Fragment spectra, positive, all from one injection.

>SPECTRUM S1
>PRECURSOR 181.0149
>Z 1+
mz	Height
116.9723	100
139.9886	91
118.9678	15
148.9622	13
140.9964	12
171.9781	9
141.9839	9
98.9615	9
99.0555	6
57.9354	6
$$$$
Reads as inorganic or metal-containing ion. Confidence 0.80. It comes off at 7.5 min.

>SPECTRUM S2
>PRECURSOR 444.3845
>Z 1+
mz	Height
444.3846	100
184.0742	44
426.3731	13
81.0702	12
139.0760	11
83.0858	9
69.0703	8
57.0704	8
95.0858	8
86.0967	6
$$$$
Losses from the precursor: H2O to 426.3731. By mass alone: 95.0858 C7H11+, 86.0967 C5H12N+, 83.0858 C6H11+, 81.0702 C6H9+, 69.0703 C5H9+, 57.0704 C4H9+. It comes off at 7.5 min.

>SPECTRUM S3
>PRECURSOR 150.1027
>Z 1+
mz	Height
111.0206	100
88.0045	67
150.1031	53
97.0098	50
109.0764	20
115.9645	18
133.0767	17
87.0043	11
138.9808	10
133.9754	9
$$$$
Best ion formula, uncertain: C8H12N3+. May be an in-source fragment. Much of the strong signal is not assigned to this ion. It comes off at 7.5 min.

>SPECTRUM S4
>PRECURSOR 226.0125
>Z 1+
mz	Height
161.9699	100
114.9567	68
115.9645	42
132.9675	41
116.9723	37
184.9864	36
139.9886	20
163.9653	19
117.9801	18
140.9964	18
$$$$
Reads as inorganic or metal-containing ion. Confidence 0.80. It comes off at 7.5 min.

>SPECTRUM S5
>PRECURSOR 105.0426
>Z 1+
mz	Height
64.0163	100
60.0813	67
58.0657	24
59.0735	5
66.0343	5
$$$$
Best ion formula, uncertain: C4H6N2Na+. This scan alone may not settle the call. Confidence 0.81. It comes off at 7.6 min.
Peaks:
- 64.0163 = C2H3NNa+ (C2H3N lost)
- 66.0343 = C4H4N+ (H2NNa lost)

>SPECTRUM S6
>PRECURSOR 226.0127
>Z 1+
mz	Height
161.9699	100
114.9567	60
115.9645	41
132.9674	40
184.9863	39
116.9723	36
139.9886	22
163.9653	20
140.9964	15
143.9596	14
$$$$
Reads as inorganic or metal-containing ion. Confidence 0.80. It comes off at 7.4 min.

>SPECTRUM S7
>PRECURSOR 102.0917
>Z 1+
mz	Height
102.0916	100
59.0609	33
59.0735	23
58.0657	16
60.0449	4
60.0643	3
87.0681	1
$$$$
The ion is C5H12NO+. Confidence 1.00. It comes off at 7.6 min.
Peaks:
- 58.0657 = C3H8N+ (C2H4O lost)
- 60.0449 = C2H6NO+ (C3H6 lost)
- 102.0916 = C5H12NO+ (precursor)

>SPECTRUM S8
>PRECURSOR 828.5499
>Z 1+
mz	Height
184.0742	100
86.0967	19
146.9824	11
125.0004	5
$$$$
Likely the lipid PC 40:9 (C48H78NO8P, [M+H]+). Confidence 0.87. It comes off at 7.5 min.
Peaks:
- 86.0967 = C5H12N+
- 125.0004 = C2H6O4P+
- 184.0742 = C5H15NO4P+

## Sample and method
Species: Mus musculus
Acquired on: Q Exactive
Preparation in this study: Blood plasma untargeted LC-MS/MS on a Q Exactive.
Run details: material: blood plasma; time: 10 weeks
Project: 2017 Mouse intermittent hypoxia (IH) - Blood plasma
